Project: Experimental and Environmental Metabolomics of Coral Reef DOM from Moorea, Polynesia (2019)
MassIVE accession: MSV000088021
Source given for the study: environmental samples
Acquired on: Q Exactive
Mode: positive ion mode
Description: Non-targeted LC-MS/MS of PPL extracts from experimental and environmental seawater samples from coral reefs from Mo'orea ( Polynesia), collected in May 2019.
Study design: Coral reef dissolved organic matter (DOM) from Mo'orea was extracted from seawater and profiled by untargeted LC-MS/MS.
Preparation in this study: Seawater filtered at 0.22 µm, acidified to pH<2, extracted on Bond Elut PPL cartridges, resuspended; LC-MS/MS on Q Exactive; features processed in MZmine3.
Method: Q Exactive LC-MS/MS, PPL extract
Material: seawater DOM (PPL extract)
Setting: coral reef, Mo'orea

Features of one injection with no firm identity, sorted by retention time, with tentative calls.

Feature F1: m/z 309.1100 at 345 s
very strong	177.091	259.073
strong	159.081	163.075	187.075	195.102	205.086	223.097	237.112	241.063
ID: Probably not a sample metabolite as such: calcium adduct ion, CaC10H23NO7+. Estimated probability 0.54.

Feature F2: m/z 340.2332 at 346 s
very strong	131.070 [C6H11O3+]
strong	305.141
medium	81.070 [C6H9+]	101.060 [C5H9O2+]	103.075 [C5H11O2+]	121.101	223.169 [C14H23O2+ loss of CH11NO5]	259.135	287.131	323.149
ID: Likely formula C15H30O7 ([M+NH4]+, ion C15H34NO7+). Estimated probability 0.84.

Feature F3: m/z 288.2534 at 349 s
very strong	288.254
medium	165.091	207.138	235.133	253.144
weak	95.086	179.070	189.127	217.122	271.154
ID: The ion is C16H34NO3+. This scan alone may not settle the call.

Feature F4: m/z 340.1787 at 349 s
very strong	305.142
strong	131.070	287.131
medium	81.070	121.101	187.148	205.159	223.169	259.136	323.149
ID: Precursor loses H2O + NH3 to 305.142. Low-mass fragments fit 131.070 C6H11O3+, 81.070 C6H9+. Tentative formulas, best first: C14H30NO6S+ 0.46.

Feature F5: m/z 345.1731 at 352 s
very strong	171.011 [C7H7O3S+ loss of C10H22O2]	197.027
strong	185.027 [C8H9O3S+ loss of C9H20O2]	199.042 [C9H11O3S+ loss of C8H18O2]	239.074
medium	97.101 [C7H13+]	116.062 [C9H8+•]	144.093 [C11H12+•]	213.058 [C10H13O3S+ loss of C7H16O2]	225.058
ID: Likely formula C17H28O5S ([M+H]+, ion C17H29O5S+). Estimated probability 0.98.

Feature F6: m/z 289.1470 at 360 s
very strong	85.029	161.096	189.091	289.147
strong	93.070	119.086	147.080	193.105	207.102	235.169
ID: Tentative formulas, best first: C14H25O4S+ 0.90. The first would be C14H24O4S as [M+H]+. Under C14H25O4S+: fragment formulas: 207.102 C12H15O3+, 193.105 C12H17S+, 189.091 C12H13O2+, 161.096 C11H13O+, 147.080 C10H11O+, 119.086 C9H11+, 93.070 C7H9+, 85.029 C4H5O2+.

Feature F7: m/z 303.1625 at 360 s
very strong	129.018 [C5H5O4+ loss of C10H22S]
strong	139.003	157.013	185.081 [C9H13O4+ loss of C6H14S]
medium	81.070 [C6H9+]	183.065 [C9H11O4+ loss of C6H16S]	193.104 [C12H17S+ loss of C3H10O4]	213.076	257.138	303.163 [C15H27O4S+ (precursor)]
ID: Ion formula probably C15H27O4S+. This ion alone may not settle the call. Estimated probability 0.81.

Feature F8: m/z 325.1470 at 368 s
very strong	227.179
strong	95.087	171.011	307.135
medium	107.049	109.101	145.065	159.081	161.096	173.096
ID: Low-mass fragments fit 109.101 C8H13+, 107.049 C7H7O+.
